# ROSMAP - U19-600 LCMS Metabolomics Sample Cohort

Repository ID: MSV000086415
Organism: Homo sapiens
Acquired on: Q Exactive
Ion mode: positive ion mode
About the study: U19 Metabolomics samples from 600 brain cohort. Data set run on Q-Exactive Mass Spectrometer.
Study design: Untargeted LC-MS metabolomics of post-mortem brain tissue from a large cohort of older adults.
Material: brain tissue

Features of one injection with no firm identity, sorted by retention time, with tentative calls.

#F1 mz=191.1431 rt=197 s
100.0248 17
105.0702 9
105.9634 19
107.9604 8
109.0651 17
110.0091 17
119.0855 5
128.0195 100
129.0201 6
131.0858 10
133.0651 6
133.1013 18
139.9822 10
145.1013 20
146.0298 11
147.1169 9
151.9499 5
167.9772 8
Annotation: Ion formula C13H19O+; adduct and structure open. A better scan would help confirm this. Some main peaks are unassigned, so the spectrum may be mixed.

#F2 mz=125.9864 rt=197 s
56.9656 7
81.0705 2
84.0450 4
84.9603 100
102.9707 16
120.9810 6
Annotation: Reads as calcium adduct ion (CaC3H4NO2+).

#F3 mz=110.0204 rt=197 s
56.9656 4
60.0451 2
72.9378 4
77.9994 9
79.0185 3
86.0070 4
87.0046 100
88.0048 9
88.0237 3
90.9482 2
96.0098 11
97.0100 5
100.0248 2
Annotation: Reads as magnesium adduct ion (MgC2H4N3O+). A better scan would help confirm this.

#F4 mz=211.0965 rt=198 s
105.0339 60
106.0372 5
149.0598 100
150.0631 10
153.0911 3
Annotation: [M+H]+ of C11H14O4, probably 2-(2-Hydroxyethoxy)ethyl benzoate, O=C(OCCOCCO)c1ccccc1. Class: Benzene and substituted derivatives.
Ranked candidates for C11H14O4 [M+H]+: 2-(2-Hydroxyethoxy)ethyl benzoate, O=C(OCCOCCO)c1ccccc1: 0.76; something else: 0.24
Peak formulas, by exact mass: 105.0339 C7H5O+ benzoyl; 149.0598 C9H9O2+ (*CCOC(=O)c1ccccc1)

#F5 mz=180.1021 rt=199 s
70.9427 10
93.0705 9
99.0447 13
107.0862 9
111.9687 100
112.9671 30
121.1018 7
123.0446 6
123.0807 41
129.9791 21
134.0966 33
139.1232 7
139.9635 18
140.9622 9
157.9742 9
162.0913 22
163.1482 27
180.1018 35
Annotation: Best ion formula, uncertain: C10H14NO2+. Some main peaks are unassigned, so the spectrum may be mixed.

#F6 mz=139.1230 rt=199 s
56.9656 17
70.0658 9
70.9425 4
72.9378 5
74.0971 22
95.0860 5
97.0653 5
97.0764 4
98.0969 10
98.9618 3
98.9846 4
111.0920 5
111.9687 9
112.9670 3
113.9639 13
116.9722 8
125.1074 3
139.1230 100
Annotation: Best ion formula, uncertain: C8H15N2+. The call may need more than this one scan.

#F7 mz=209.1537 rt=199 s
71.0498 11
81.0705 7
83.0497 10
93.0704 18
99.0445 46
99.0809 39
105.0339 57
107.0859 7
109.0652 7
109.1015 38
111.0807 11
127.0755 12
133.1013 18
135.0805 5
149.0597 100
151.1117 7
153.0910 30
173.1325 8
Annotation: C13H21O2+; most likely C13H20O2 as [M+H]+. No structure assigned.
Peak formulas, by exact mass: 71.0498 C4H7O+; 81.0705 C6H9+; 83.0497 C5H7O+; 93.0704 C7H9+; 99.0445 C5H7O2+; 99.0809 C6H11O+; 105.0339 C7H5O+; 107.0859 C8H11+; 109.0652 C7H9O+; 109.1015 C8H13+; 111.0807 C7H11O+ loss of C6H10O; 127.0755 C7H11O2+ loss of C6H10; 133.1013 C10H13+ loss of C3H8O2; 135.0805 C9H11O+ loss of C4H10O; 151.1117 C10H15O+ loss of C3H6O; 153.0910 C9H13O2+ loss of C4H8; 173.1325 C13H17+ loss of 2 H2O

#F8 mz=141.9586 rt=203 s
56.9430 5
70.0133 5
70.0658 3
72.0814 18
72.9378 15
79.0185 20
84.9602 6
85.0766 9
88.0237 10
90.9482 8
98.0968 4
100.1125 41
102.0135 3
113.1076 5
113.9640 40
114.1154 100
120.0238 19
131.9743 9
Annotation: Reads as iron adduct ion (FeC3H4NO2+). A better scan would help confirm this.

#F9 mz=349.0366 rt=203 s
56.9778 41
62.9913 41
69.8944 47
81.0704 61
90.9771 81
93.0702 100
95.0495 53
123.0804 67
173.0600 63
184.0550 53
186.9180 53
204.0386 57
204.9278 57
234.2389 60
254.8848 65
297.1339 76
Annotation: Ion formula C12H14KN4O4S+; adduct and structure open. Another ion of the same compound would help confirm this.

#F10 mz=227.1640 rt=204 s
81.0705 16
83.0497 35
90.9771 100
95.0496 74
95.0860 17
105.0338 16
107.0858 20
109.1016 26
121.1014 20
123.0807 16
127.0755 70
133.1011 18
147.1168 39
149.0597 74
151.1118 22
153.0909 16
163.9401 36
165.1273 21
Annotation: C13H23O3+; most likely C13H22O3 as [M+H]+. No structure assigned.
Peak formulas, by exact mass: 81.0705 C6H9+; 83.0497 C5H7O+; 95.0496 C6H7O+; 95.0860 C7H11+; 105.0338 C7H5O+; 107.0858 C8H11+; 109.1016 C8H13+; 121.1014 C9H13+; 123.0807 C8H11O+; 127.0755 C7H11O2+; 133.1011 C10H13+ loss of C3H10O3; 147.1168 C11H15+ loss of C2H8O3; 151.1118 C10H15O+ loss of C3H8O2; 153.0909 C9H13O2+ loss of C4H10O; 165.1273 C11H17O+ loss of C2H6O2

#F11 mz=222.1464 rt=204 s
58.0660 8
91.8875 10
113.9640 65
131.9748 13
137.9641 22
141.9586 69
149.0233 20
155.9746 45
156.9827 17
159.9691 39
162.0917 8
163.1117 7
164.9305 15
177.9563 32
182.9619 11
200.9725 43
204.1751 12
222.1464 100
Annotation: Ion formula C11H21NNaO2+; adduct and structure open. Another ion of the same compound would help confirm this. Some main peaks are unassigned, so the spectrum may be mixed.

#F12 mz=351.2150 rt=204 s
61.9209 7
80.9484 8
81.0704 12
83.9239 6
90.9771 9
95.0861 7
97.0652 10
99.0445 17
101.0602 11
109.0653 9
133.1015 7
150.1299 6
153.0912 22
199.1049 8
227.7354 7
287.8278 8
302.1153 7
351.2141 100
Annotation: Best ion formula, uncertain: C18H32NaO5+. Another ion of the same compound would help confirm this.
Peak formulas, by exact mass: 81.0704 C6H9+; 95.0861 C7H11+; 97.0652 C6H9O+; 99.0445 C5H7O2+; 101.0602 C5H9O2+; 109.0653 C7H9O+; 133.1015 C10H13+; 153.0912 C9H13O2+; 351.2141 C18H32NaO5+ (precursor)

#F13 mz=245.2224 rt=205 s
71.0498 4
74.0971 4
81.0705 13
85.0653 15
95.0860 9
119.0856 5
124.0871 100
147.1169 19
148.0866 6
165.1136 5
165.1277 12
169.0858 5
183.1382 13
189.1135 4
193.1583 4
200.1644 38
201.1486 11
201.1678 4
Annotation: Losses from the precursor: C2H7N to 200.1644. Fragments with one fitting formula: 85.0653 C5H9O+.

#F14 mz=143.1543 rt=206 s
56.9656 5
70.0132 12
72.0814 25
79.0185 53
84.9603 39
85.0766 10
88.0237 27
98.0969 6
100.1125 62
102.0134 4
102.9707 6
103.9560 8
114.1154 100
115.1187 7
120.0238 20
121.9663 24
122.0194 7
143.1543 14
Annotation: C8H19N2+; most likely C8H18N2 as [M+H]+. No structure assigned.
Peak formulas, by exact mass: 72.0814 C4H10N+ loss of C4H9N; 85.0766 C4H9N2+ loss of C4H10; 98.0969 C6H12N+ loss of C2H7N; 100.1125 C6H14N+ loss of C2H5N; 143.1543 C8H19N2+ (precursor)

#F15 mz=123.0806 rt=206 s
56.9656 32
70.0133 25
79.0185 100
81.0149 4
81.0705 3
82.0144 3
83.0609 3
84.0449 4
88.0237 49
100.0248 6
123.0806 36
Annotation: C8H11O+; most likely C8H10O as [M+H]+. No structure assigned.

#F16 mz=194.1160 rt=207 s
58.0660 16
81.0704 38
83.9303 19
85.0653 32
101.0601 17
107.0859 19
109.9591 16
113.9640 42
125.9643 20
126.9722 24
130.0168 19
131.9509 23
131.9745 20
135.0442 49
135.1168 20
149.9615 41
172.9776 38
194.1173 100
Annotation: Reads as inorganic or metal-containing ion. A better scan would help confirm this.

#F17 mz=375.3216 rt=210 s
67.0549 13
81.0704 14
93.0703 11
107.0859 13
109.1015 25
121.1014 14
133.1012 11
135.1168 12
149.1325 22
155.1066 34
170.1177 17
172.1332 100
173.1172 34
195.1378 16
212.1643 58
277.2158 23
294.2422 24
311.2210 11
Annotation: Candidate ion formulas, none certain: C20H43N2O4+ (score 0.47, explains 70%). Fragments with one fitting formula: 173.1172 C9H17O3+, 172.1332 C9H18NO2+, 170.1177 C9H16NO2+, 155.1066 C9H15O2+, 149.1325 C11H17+, 135.1168 C10H15+, 133.1012 C10H13+, 121.1014 C9H13+, 109.1015 C8H13+, 107.0859 C8H11+, 93.0703 C7H9+, 81.0704 C6H9+.

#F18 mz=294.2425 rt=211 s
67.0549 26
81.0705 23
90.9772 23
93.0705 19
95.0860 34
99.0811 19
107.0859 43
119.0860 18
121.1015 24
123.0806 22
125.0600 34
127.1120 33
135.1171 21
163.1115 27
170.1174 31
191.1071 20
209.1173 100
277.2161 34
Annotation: Ion formula C18H32NO2+; adduct and structure open.
Peak formulas, by exact mass: 67.0549 C5H7+; 81.0705 C6H9+; 93.0705 C7H9+; 95.0860 C7H11+; 99.0811 C6H11O+; 107.0859 C8H11+; 119.0860 C9H11+; 121.1015 C9H13+; 123.0806 C8H11O+; 125.0600 C7H9O2+; 127.1120 C8H15O+; 135.1171 C10H15+; 163.1115 C11H15O+; 170.1174 C9H16NO2+; 277.2161 C18H29O2+ loss of NH3

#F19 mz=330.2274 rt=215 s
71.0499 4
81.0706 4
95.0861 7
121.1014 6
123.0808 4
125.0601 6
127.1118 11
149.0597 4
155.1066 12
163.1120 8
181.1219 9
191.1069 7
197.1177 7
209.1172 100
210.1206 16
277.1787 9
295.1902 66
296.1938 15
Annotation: C17H32NO5+; most likely C17H28O5 as [M+NH4]+. No structure assigned. Some main peaks are unassigned, so the spectrum may be mixed.

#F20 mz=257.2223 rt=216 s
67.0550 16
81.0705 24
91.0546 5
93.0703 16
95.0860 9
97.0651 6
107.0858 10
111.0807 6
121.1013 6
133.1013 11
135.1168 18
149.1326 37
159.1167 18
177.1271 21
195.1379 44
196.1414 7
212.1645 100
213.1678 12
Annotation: Best ion formula, uncertain: C14H29N2O2+. Another ion of the same compound would help confirm this.
Peak formulas, by exact mass: 67.0550 C5H7+; 81.0705 C6H9+; 91.0546 C7H7+; 93.0703 C7H9+; 95.0860 C7H11+; 97.0651 C6H9O+; 107.0858 C8H11+; 111.0807 C7H11O+; 121.1013 C9H13+; 133.1013 C10H13+; 135.1168 C10H15+; 149.1326 C11H17+; 212.1645 C12H22NO2+ loss of C2H7N

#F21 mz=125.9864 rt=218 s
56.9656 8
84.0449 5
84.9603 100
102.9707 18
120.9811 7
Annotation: Reads as calcium adduct ion (CaC3H4NO2+).

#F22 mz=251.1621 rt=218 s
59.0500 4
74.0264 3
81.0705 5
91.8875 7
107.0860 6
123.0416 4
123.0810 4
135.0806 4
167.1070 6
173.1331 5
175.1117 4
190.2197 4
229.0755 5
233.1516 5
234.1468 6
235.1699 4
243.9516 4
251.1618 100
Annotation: Best ion formula, uncertain: C13H24NaO3+. A better scan would help confirm this.
Peak formulas, by exact mass: 59.0500 C3H7O+; 81.0705 C6H9+; 107.0860 C8H11+; 123.0416 C5H8NaO2+; 123.0810 C8H11O+; 135.0806 C9H11O+; 167.1070 C10H15O2+ loss of C3H9NaO; 173.1331 C13H17+ loss of H7NaO3; 233.1516 C13H22NaO2+ loss of H2O; 251.1618 C13H24NaO3+ (precursor)

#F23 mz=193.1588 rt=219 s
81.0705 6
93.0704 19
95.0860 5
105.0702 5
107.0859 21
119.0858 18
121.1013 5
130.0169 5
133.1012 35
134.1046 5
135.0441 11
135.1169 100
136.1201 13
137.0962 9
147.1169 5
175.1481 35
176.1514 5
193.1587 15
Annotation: C13H21O+; most likely C13H20O as [M+H]+. No structure assigned.
Ranked candidates for C13H20O [M+H]+: Ionone, CC(=O)C=CC1C(C)=CCCC1(C)C: 0.10; 1-(3-methyl-6-prop-1-en-2-ylcyclohex-2-en-1-yl)propan-2-one, C=C(C)C1CCC(C)=CC1CC(C)=O: 0.05; pseudoionone, CC(=O)C=CC=C(C)CCC=C(C)C: 0.04; something else: 0.81
Peak formulas, by exact mass: 81.0705 C6H9+; 93.0704 C7H9+; 95.0860 C7H11+ loss of C6H10O; 105.0702 C8H9+ loss of C5H12O; 107.0859 C8H11+ loss of C5H10O; 119.0858 C9H11+ loss of C4H10O; 121.1013 C9H13+ loss of C4H8O; 133.1012 C10H13+ loss of C3H8O; 135.1169 C10H15+ loss of C3H6O; 137.0962 C9H13O+ loss of C4H8; 147.1169 C11H15+ loss of C2H6O; 175.1481 C13H19+ loss of H2O; 193.1587 C13H21O+ (precursor)

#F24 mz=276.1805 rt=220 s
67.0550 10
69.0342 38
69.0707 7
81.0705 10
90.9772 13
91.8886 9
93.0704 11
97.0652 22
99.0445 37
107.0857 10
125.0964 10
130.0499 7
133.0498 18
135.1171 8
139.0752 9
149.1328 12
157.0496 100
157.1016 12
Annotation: C13H26NO5+; most likely C13H22O5 as [M+NH4]+. No structure assigned. A better scan would help confirm this.
Peak formulas, by exact mass: 67.0550 C5H7+; 69.0342 C4H5O+; 69.0707 C5H9+; 81.0705 C6H9+; 93.0704 C7H9+; 97.0652 C6H9O+; 99.0445 C5H7O2+; 107.0857 C8H11+; 125.0964 C8H13O+; 133.0498 C5H9O4+; 135.1171 C10H15+; 139.0752 C8H11O2+; 149.1328 C11H17+; 157.1016 C12H13+

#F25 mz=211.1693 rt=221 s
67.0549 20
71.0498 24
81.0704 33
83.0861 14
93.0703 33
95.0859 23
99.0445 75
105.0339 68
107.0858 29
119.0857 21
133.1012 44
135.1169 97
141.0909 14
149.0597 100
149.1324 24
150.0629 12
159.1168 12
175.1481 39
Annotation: C13H23O2+; most likely C13H22O2 as [M+H]+. No structure assigned.
Peak formulas, by exact mass: 67.0549 C5H7+; 71.0498 C4H7O+; 81.0704 C6H9+; 83.0861 C6H11+; 93.0703 C7H9+; 95.0859 C7H11+; 99.0445 C5H7O2+; 107.0858 C8H11+; 133.1012 C10H13+ loss of C3H10O2; 135.1169 C10H15+ loss of C3H8O2; 141.0909 C8H13O2+ loss of C5H10; 149.1324 C11H17+ loss of C2H6O2; 159.1168 C12H15+ loss of CH8O2; 175.1481 C13H19+ loss of 2 H2O
